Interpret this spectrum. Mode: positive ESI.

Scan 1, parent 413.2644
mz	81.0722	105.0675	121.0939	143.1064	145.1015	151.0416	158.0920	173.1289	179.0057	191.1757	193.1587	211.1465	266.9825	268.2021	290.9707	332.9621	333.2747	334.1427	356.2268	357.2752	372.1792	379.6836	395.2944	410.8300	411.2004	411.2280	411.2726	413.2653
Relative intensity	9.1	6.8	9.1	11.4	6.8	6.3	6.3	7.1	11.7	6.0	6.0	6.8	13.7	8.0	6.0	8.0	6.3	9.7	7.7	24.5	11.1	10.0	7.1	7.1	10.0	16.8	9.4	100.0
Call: Best ion formula, uncertain: C24H38NaO4+. A better scan would help confirm this. RT 350 s.

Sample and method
Species: Mus musculus
Mass spectrometer: maXis
Preparation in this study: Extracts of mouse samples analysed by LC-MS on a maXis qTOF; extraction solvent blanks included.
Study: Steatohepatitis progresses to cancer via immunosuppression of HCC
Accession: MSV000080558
